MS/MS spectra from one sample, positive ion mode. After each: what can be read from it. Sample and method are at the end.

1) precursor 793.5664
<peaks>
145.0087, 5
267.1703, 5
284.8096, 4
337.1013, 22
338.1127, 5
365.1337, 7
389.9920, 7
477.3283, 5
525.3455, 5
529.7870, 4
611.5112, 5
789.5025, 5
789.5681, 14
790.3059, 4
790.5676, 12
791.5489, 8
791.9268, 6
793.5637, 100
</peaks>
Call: Composition C40H82NaO13+; not identified further. This ion alone may not settle the call. Retention 5.6 min.

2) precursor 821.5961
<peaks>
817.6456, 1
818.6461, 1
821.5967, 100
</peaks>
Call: Ion formula probably C42H86NaO13+. This ion alone may not settle the call. Retention 6.0 min.

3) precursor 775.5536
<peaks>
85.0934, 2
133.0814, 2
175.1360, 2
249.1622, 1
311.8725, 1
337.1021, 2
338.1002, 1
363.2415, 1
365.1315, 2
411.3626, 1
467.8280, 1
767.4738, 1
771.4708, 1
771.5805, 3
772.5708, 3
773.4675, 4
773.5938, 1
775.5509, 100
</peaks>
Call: Ion formula probably C45H77NO7P+. The selected precursor is its M+1 isotope peak. Retention 5.7 min.

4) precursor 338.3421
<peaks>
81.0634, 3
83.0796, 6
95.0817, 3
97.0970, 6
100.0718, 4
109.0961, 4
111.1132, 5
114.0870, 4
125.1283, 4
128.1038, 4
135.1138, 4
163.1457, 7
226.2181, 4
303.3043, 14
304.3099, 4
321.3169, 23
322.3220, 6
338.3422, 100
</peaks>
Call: Composition C22H44NO+; not identified further. This scan alone may not settle the call. Retention 5.9 min.

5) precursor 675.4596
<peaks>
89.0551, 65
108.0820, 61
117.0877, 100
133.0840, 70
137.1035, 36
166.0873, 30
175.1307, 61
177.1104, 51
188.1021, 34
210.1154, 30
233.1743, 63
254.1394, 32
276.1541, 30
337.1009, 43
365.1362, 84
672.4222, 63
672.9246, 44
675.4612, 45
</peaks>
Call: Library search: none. No confident formula. By mass alone: 108.0820 C7H10N+. Retention 5.8 min.

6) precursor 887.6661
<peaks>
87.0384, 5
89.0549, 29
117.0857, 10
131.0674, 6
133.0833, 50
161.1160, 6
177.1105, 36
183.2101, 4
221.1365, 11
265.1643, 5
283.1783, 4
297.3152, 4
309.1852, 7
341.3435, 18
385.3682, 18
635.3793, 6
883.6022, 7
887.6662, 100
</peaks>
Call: Ion formula probably C46H95O15+. Retention 6.0 min.

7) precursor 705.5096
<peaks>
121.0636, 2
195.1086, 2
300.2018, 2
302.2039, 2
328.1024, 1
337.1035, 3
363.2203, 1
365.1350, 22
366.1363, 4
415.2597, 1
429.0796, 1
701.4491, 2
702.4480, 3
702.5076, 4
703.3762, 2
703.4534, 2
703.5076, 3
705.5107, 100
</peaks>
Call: Ion formula probably C36H74NaO11+. This ion alone may not settle the call. Retention 5.6 min.

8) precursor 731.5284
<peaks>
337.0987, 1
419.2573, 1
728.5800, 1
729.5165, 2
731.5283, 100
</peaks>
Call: Ion formula probably C38H76NaO11+. This ion alone may not settle the call. Retention 5.7 min.

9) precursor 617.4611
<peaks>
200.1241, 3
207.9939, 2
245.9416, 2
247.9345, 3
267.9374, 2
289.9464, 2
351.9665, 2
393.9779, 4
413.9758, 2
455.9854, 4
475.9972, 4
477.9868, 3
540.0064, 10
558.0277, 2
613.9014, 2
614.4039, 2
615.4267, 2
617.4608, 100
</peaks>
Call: Ion formula probably C32H66NaO9+. This ion alone may not settle the call. Retention 5.7 min.

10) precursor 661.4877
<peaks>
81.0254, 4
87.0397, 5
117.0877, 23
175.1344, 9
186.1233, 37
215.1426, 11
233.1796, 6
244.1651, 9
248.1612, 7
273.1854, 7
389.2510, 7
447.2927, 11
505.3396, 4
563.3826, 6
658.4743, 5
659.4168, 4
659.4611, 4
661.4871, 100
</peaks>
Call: Ion C34H70NaO10+, likely [M+Na]+ of C34H70O10; structure open. Class: Organooxygen compounds. This ion alone may not settle the call. Retention 5.7 min.
Peaks: m/z 215.1426 C15H19O+; m/z 273.1854 C18H25O2+; m/z 389.2510 C18H38NaO7+; m/z 447.2927 C21H44NaO8+; m/z 661.4871 C34H70NaO10+ (precursor)

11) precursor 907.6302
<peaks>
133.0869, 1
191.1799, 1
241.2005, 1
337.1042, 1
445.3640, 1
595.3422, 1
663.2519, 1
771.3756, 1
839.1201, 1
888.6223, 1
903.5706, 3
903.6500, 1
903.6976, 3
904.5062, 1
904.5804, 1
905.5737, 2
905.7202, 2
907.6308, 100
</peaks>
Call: Ion formula probably C46H92NaO15+. This ion alone may not settle the call. Retention 5.6 min.

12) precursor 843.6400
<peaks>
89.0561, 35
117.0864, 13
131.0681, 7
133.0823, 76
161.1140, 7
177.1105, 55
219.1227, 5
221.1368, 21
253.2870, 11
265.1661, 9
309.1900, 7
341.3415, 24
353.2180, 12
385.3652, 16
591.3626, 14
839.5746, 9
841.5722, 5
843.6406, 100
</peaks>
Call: Ion formula probably C44H91O14+. Retention 6.0 min.

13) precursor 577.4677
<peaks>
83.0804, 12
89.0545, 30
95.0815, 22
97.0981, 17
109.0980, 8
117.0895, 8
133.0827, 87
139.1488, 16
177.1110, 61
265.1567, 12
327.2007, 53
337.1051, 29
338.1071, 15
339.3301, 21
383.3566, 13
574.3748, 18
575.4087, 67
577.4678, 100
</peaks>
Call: Ion formula probably C32H65O8+. Retention 5.7 min.

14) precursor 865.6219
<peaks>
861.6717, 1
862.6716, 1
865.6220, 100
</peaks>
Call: Ion formula probably C44H90NaO14+. This ion alone may not settle the call. Retention 6.0 min.

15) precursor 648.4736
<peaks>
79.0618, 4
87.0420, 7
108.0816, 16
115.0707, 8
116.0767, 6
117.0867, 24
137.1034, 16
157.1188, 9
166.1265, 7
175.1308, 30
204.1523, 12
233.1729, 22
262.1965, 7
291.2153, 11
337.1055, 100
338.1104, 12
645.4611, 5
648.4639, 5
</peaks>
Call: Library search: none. No confident formula. By mass alone: 108.0816 C7H10N+, 87.0420 C4H7O2+. Retention 5.7 min.

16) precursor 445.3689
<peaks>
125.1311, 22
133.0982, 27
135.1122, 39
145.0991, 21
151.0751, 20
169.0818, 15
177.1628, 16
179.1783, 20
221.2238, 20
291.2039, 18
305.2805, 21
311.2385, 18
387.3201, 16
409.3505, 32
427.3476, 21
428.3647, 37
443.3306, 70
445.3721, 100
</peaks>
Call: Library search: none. No confident formula. By mass alone: 125.1311 C9H17+. Retention 5.6 min.

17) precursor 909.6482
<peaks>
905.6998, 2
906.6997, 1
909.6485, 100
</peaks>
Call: Ion formula probably C46H94NaO15+. This ion alone may not settle the call. Retention 6.0 min.

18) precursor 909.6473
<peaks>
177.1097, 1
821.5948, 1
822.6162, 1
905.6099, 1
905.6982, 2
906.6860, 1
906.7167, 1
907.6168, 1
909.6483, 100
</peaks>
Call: Ion formula probably C46H94NaO15+. This ion alone may not settle the call. Retention 6.0 min.

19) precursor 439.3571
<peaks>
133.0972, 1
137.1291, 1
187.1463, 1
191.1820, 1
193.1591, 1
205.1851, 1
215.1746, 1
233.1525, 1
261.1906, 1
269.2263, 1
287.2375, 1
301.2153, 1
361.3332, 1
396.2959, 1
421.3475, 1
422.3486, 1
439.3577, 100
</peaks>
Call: Ion formula probably C30H47O2+. Retention 5.9 min.
Peaks: m/z 187.1463 C14H19+; m/z 193.1591 C13H21O+; m/z 233.1525 C15H21O2+; m/z 269.2263 C20H29+ (loss of C10H18O2); m/z 287.2375 C20H31O+ (loss of C10H16O); m/z 301.2153 C20H29O2+ (loss of C10H18); m/z 421.3475 C30H45O+ (loss of H2O); m/z 439.3577 C30H47O2+ (precursor)

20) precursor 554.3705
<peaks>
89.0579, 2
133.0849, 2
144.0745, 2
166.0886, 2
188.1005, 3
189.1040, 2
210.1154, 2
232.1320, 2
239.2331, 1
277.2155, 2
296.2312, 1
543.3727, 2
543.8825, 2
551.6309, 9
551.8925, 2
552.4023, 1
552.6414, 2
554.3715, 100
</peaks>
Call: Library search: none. No confident formula. By mass alone: 144.0745 C5H10N3O2+, 89.0579 C4H9O2+. Retention 5.9 min.

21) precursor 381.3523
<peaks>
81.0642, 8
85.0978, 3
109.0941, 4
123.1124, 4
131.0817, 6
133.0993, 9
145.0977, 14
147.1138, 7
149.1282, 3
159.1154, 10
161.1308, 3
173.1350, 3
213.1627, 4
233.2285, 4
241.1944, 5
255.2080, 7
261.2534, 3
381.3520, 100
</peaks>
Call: Ion formula probably C28H45+. Retention 5.9 min.

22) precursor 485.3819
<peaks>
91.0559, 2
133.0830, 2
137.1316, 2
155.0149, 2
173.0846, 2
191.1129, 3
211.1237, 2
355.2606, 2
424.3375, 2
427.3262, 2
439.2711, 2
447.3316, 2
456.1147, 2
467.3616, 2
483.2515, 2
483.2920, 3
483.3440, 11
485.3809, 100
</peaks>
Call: Ion formula probably C26H54NaO6+. This ion alone may not settle the call. Retention 5.7 min.

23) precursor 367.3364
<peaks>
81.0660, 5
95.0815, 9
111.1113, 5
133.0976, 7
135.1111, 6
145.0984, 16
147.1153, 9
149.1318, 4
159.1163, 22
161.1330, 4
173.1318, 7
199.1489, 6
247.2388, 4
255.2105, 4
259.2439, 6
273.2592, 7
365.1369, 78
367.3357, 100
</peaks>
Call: Ion formula probably C27H43+. Retention 5.7 min.

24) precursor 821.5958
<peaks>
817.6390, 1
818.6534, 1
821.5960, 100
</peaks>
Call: Ion formula probably C42H86NaO13+. This ion alone may not settle the call. Retention 6.0 min.

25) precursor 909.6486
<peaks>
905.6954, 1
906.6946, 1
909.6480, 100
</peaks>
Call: Ion formula probably C46H94NaO15+. This ion alone may not settle the call. Retention 6.0 min.

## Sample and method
Organism: Homo sapiens
Acquired on: maXis
Study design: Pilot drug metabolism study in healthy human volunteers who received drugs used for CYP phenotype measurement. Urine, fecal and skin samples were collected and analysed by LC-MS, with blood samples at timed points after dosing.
Material: skin
Clinical group: healthy
Project: DrugMetabolism
Repository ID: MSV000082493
